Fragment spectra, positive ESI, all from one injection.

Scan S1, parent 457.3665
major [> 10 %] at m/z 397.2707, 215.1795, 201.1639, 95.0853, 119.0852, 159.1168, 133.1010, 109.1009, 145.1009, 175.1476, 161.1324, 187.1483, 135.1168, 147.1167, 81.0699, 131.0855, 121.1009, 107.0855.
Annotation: Likely formula C30H48O3 ([M+H]+, ion C30H49O3+). (p = 0.73). Elutes at 6.6 min.
Fragment ions: 81.0699 C6H9+; 95.0853 C7H11+; 107.0855 C8H11+; 109.1009 C8H13+; 119.0852 C9H11+; 121.1009 C9H13+; 131.0855 C10H11+; 133.1010 C10H13+; 135.1168 C10H15+; 145.1009 C11H13+; 147.1167 C11H15+; 159.1168 C12H15+; 161.1324 C12H17+; 175.1476 C13H19+; 187.1483 C14H19+; 201.1639 C15H21+; 215.1795 C16H23+

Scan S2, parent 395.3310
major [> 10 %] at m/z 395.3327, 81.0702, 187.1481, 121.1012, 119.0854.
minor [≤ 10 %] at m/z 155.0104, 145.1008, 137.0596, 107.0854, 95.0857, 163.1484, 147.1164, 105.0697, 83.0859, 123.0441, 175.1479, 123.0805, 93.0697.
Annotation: Best ion formula, uncertain: C28H43O+. A better scan would help confirm this. (p = 0.79). Elutes at 6.6 min.
Ranked candidates: ergosta-5,7,22,24(28)-tetraen-3beta-ol, C=C(C=CC(C)C1CCC2C3=CC=C4CC(O)CCC4(C)C3CCC21C)C(C)C as [M+H]+ 21%; C#CC(C)(O)CCC(C)C1CCC2C3CC=C4CC(C)(O)CCC4(C)C3CCC12C as [M+H-H2O]+ 5%; other 74%
Fragment ions: 81.0702 C6H9+; 83.0859 C6H11+; 93.0697 C7H9+; 95.0857 C7H11+; 105.0697 C8H9+; 107.0854 C8H11+; 119.0854 C9H11+; 121.1012 C9H13+; 123.0805 C8H11O+; 145.1008 C11H13+; 147.1164 C11H15+; 163.1484 C12H19+; 175.1479 C13H19+; 187.1481 C14H19+; 395.3327 C28H43O+ (precursor)

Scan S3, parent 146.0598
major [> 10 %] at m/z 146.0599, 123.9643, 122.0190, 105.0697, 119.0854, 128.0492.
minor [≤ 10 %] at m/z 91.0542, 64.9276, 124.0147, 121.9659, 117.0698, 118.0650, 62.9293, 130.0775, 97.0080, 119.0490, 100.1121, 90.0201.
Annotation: Composition C9H8NO+; not identified further. Elutes at 6.7 min.

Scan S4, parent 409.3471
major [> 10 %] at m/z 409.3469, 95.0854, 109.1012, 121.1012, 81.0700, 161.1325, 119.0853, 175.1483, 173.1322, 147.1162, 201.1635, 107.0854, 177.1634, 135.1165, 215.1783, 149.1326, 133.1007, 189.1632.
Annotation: Composition C29H45O+; not identified further. A better scan would help confirm this. (p = 0.94). Elutes at 6.7 min.
Fragment ions: 81.0700 C6H9+; 95.0854 C7H11+; 107.0854 C8H11+; 109.1012 C8H13+; 119.0853 C9H11+; 121.1012 C9H13+; 133.1007 C10H13+; 135.1165 C10H15+; 147.1162 C11H15+; 149.1326 C11H17+; 161.1325 C12H17+; 173.1322 C13H17+; 175.1483 C13H19+; 177.1634 C13H21+; 189.1632 C14H21+; 201.1635 C15H21+; 215.1783 C16H23+ loss of C13H22O; 409.3469 C29H45O+ (precursor)

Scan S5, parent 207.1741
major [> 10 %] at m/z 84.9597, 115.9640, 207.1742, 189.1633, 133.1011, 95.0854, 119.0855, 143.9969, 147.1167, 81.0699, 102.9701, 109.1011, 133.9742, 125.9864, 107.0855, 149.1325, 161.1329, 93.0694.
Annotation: Composition C14H23O+; not identified further. Elutes at 6.7 min.

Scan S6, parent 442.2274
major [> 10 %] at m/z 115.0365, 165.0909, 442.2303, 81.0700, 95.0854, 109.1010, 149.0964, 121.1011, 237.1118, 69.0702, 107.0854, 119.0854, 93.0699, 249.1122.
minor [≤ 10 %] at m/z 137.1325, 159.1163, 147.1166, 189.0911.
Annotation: Best ion formula, uncertain: C24H34NaO6+. What was isolated is the M+1 isotope of that ion. (p = 0.50). Elutes at 6.7 min.

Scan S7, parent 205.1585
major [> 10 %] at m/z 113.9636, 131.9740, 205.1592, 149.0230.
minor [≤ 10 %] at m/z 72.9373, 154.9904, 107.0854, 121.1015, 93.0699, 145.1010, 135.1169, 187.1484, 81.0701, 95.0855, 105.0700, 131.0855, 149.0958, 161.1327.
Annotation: Composition C14H21O+; not identified further. Some main peaks are unassigned, so the spectrum may be mixed. Elutes at 6.7 min.

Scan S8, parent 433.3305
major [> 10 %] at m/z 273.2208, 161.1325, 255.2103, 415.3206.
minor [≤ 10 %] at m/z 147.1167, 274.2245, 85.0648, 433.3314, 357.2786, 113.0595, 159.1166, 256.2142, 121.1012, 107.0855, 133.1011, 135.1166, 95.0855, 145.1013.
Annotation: Tentatively Barbourgenin, CC1C2C(CC3C4CCC5CC(O)CCC5(C)C4CCC32C)OC12CCC(CO)CO2 or a related isomer (C27H44O4, [M+H]+). (p = 0.50). Elutes at 6.7 min.
Fragment ions: 85.0648 C5H9O+; 113.0595 C6H9O2+; 147.1167 C11H15+; 159.1166 C12H15+; 161.1325 C12H17+; 255.2103 C19H27+ loss of C8H18O4; 273.2208 C19H29O+ loss of C8H16O3; 357.2786 C24H37O2+ loss of C3H8O2; 415.3206 C27H43O3+ loss of H2O; 433.3314 C27H45O4+ (precursor)

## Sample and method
Source: Mus musculus
MS platform: Q Exactive
Preparation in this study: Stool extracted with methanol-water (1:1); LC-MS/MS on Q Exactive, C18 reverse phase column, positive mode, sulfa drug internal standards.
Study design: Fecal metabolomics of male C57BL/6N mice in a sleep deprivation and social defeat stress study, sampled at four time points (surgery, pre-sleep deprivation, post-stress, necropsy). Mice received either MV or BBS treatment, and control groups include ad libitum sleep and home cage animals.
Treatment: MV
Sleep: sleep deprivation
Strain: C57BL/6N
Extract: methanol-water (1:1)
Time: pre sleep deprivation
Method: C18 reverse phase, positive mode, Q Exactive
Latitude and longitude as deposited: 42.06 N, 87.67 W
Material: stool
Title: ONR Primary - Stool
Keywords: sleep, GNPS, ONR, Stool, Metabolomics
